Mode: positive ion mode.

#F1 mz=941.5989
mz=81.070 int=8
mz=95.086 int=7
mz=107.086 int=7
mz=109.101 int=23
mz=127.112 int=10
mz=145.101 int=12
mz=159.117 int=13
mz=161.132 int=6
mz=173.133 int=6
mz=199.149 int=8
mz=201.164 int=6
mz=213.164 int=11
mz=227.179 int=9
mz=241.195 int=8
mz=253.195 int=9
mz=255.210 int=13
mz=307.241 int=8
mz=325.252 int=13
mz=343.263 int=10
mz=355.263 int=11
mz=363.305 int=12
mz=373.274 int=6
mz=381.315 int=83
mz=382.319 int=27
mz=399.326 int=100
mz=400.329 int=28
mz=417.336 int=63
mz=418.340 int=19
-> Fragments with one fitting formula: 173.133 C13H17+, 161.132 C12H17+, 159.117 C12H15+, 145.101 C11H13+, 109.101 C8H13+, 107.086 C8H11+, 95.086 C7H11+, 81.070 C6H9+. RT = 3.9 min

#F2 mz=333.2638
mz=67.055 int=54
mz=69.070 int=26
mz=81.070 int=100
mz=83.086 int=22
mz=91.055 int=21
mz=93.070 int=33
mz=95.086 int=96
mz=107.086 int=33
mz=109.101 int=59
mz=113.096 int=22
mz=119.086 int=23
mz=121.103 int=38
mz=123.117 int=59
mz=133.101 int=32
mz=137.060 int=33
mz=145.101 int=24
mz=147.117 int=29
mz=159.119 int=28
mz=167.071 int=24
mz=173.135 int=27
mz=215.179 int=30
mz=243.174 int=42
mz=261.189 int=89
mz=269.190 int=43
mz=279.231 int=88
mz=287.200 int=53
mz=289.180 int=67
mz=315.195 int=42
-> Ion C18H37O5+, likely [M+H]+ of C18H36O5; structure open. Likely class: Fatty Acyls. This scan alone may not settle the call. RT = 3.9 min.
Peaks:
  67.055 = C5H7+
  69.070 = C5H9+
  81.070 = C6H9+
  83.086 = C6H11+
  91.055 = C7H7+
  93.070 = C7H9+
  95.086 = C7H11+
  107.086 = C8H11+
  109.101 = C8H13+
  113.096 = C7H13O+
  119.086 = C9H11+
  123.117 = C9H15+
  133.101 = C10H13+
  137.060 = C8H9O2+
  145.101 = C11H13+
  147.117 = C11H15+
  215.179 = C16H23+
  279.231 = C18H31O2+ (loss of 3 H2O)

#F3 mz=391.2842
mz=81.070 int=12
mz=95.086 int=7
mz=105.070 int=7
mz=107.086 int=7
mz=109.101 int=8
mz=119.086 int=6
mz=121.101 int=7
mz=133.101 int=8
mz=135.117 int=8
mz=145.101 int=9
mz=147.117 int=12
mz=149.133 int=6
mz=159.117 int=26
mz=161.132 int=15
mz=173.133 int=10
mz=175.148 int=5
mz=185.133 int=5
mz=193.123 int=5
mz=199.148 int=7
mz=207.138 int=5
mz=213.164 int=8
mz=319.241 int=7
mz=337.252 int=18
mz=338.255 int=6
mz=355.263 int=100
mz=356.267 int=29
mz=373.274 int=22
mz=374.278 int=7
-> [M+H-H2O]+ of C24H40O5; probably cholic acid, CC(CCC(=O)O)C1CCC2C3C(O)CC4CC(O)CCC4(C)C3CC(O)C12C or a near isomer. Likely class: Steroids and steroid derivatives. RT = 4.0 min.
Peaks:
  81.070 = C6H9+
  95.086 = C7H11+
  105.070 = C8H9+
  107.086 = C8H11+
  109.101 = C8H13+
  119.086 = C9H11+
  121.101 = C9H13+
  133.101 = C10H13+
  135.117 = C10H15+
  145.101 = C11H13+
  147.117 = C11H15+
  149.133 = C11H17+
  159.117 = C12H15+
  161.132 = C12H17+
  173.133 = C13H17+
  175.148 = C13H19+
  185.133 = C14H17+
  193.123 = C12H17O2+
  199.148 = C15H19+
  207.138 = C13H19O2+
  213.164 = C16H21+
  319.241 = C24H31+ (loss of H8O4)
  337.252 = C24H33O+ (loss of 3 H2O)
  355.263 = C24H35O2+ (loss of 2 H2O)
  373.274 = C24H37O3+ (loss of H2O)
Possible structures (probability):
  cholic acid, CC(CCC(=O)O)C1CCC2C3C(O)CC4CC(O)CCC4(C)C3CC(O)C12C as [M+H-H2O]+ (0.36)
  CC(CCC(=O)O)C1CCC2C3CCC4CC(O)CCC4(C)C34OC4CC12C as [M+H]+ (0.04)
  3beta-Hydroxy-11-oxo-5beta-cholan-24-oic Acid, CC(CCC(=O)O)C1CCC2C3CCC4CC(O)CCC4(C)C3C(=O)CC12C as [M+H]+ (0.04)
  CC(CCC(=O)O)C1CCC2C3C(O)CC4CC(O)CCC4(C)C3C(O)CC12C as [M+H-H2O]+ (0.04)
  3alpha,12alpha,15alpha-Trihydroxy-5beta-cholan-24-oic Acid, CC(CCC(=O)O)C1CC(O)C2C3CCC4CC(O)CCC4(C)C3CC(O)C12C as [M+H-H2O]+ (0.04)
  other (0.48)

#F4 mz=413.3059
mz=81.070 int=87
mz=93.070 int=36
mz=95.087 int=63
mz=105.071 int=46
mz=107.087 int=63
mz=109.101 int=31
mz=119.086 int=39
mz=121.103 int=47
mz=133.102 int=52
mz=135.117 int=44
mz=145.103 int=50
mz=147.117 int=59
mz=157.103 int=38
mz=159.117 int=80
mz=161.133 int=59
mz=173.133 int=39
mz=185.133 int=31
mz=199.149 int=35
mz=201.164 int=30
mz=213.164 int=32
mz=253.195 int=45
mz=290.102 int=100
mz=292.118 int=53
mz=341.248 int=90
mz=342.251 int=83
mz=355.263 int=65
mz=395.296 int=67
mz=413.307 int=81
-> Ion C27H41O3+, likely [M+H]+ of C27H40O3; structure open. RT = 4.0 min.
Peaks:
  81.070 = C6H9+
  93.070 = C7H9+
  95.087 = C7H11+
  105.071 = C8H9+
  107.087 = C8H11+
  109.101 = C8H13+
  119.086 = C9H11+
  133.102 = C10H13+
  135.117 = C10H15+
  147.117 = C11H15+
  159.117 = C12H15+
  161.133 = C12H17+
  173.133 = C13H17+
  185.133 = C14H17+
  199.149 = C15H19+
  201.164 = C15H21+
  213.164 = C16H21+
  253.195 = C19H25+
  341.248 = C23H33O2+ (loss of C4H8O)
  355.263 = C24H35O2+ (loss of C3H6O)
  395.296 = C27H39O2+ (loss of H2O)
  413.307 = precursor
Possible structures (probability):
  Calcipotriol, C=C1C(=CC=C2CCCC3(C)C2CCC3C(C)C=CC(O)C2CC2)CC(O)CC1O as [M+H]+ (0.38)
  23S,25-dihydroxy-24-oxocholecalciferol, C=C1CCC(O)CC1=CC=C1CCCC2(C)C1CCC2C(C)CC(O)C(=O)C(C)(C)O as [M+H-H2O]+ (0.11)
  C=C1C(=CC=C2CCCC3(C)C(C(C)CC=CC(C)(C)O)=CCC23)CC(O)CC1O as [M+H]+ (0.05)
  other (0.46)

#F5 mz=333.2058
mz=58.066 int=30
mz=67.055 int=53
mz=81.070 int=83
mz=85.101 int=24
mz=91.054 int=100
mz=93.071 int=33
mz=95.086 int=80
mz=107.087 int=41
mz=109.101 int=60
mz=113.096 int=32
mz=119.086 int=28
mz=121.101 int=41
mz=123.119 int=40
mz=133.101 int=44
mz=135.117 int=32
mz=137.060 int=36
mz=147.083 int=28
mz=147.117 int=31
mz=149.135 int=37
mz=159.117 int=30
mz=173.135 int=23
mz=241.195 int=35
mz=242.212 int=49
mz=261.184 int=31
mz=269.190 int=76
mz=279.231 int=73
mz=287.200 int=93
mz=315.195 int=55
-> Losses from the precursor: H2O to 315.195, CH2O2 to 287.200, CH2O2 + H2O to 269.190. Fragments with one fitting formula: 159.117 C12H15+, 147.117 C11H15+, 135.117 C10H15+, 133.101 C10H13+, 121.101 C9H13+, 119.086 C9H11+, 109.101 C8H13+, 95.086 C7H11+, 93.071 C7H9+, 91.054 C7H7+, 85.101 C6H13+, 81.070 C6H9+, 67.055 C5H7+, 58.066 C3H8N+. Possible markers: 91.054 (benzyl or tropylium). RT = 3.9 min

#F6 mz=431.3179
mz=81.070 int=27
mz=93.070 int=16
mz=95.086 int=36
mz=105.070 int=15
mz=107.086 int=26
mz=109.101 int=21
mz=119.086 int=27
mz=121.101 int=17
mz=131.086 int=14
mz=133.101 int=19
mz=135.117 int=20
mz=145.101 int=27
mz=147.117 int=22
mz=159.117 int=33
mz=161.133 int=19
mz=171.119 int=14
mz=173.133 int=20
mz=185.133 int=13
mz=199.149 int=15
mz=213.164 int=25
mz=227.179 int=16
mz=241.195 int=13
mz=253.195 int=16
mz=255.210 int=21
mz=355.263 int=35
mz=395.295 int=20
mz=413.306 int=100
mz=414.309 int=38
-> [M+H-2H2O]+ of C27H46O6; probably CC(CCCC(CO)C(=O)O)C1CCC2C3C(O)CC4CC(O)CCC4(C)C3CC(O)C12C or a near isomer. Likely class: Steroids and steroid derivatives. RT = 4.0 min.
Peaks:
  81.070 = C6H9+
  93.070 = C7H9+
  95.086 = C7H11+
  105.070 = C8H9+
  107.086 = C8H11+
  109.101 = C8H13+
  119.086 = C9H11+
  121.101 = C9H13+
  131.086 = C10H11+
  133.101 = C10H13+
  135.117 = C10H15+
  145.101 = C11H13+
  147.117 = C11H15+
  159.117 = C12H15+
  161.133 = C12H17+
  173.133 = C13H17+
  185.133 = C14H17+
  199.149 = C15H19+
  213.164 = C16H21+
  227.179 = C17H23+
  241.195 = C18H25+
  253.195 = C19H25+
  255.210 = C19H27+
  355.263 = C24H35O2+ (loss of C3H8O2)
  395.295 = C27H39O2+ (loss of 2 H2O)
  413.306 = C27H41O3+ (loss of H2O)
Possible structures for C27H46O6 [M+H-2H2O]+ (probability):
  CC(CCCC(CO)C(=O)O)C1CCC2C3C(O)CC4CC(O)CCC4(C)C3CC(O)C12C (0.32)
  CC(CCC(O)C(C)C(=O)O)C1CCC2C3C(O)CC4CC(O)CCC4(C)C3CC(O)C12C (0.07)
  CC(CC(O)CC(C)C1CCC2C3C(O)CC4CC(O)CCC4(C)C3CC(O)C12C)C(=O)O (0.04)
  other (0.57)

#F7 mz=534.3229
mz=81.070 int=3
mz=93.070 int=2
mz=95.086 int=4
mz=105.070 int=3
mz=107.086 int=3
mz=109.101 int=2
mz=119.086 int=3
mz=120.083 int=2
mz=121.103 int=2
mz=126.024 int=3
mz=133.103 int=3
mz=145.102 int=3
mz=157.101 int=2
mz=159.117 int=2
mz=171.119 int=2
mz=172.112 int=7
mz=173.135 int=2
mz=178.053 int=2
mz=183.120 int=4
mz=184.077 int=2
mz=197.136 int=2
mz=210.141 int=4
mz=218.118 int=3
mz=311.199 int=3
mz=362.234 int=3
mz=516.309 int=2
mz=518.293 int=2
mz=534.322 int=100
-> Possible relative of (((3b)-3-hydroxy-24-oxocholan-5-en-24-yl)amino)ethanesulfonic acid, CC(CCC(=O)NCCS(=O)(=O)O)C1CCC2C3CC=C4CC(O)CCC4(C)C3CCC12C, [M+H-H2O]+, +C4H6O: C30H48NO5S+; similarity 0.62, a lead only. Fragments with one fitting formula: 172.112 C12H14N+, 159.117 C12H15+, 157.101 C12H13+, 145.102 C11H13+, 119.086 C9H11+, 109.101 C8H13+, 107.086 C8H11+, 105.070 C8H9+, 95.086 C7H11+, 93.070 C7H9+, 81.070 C6H9+. RT = 4.0 min

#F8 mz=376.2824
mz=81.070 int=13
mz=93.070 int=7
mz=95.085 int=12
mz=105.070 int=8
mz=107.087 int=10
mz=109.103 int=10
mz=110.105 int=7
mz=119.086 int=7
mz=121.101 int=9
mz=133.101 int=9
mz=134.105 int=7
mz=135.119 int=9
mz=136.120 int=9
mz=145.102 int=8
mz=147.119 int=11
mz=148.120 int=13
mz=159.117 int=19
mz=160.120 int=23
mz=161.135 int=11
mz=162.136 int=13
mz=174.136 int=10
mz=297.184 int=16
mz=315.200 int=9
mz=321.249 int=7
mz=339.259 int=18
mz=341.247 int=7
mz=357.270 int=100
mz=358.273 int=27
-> Best ion formula, uncertain: C23H38NO3+. RT = 4.0 min

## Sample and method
Sample origin: Mus musculus
MS platform: Q-Exactive
Preparation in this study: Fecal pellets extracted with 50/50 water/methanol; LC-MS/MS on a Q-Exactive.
Medium: high-fat diet
Treatment: intermittent hypoxia (IHH)
Setting: In chamber
Material: feces
Time: collection 17
Cage: 1
Genotype: LDLR knockout
Dose: 8 weeks
Latitude and longitude as deposited: 32.84 N, 117.26 W
Extract: 50/50 water/methanol
Project: Mouse Fecal Metabolites
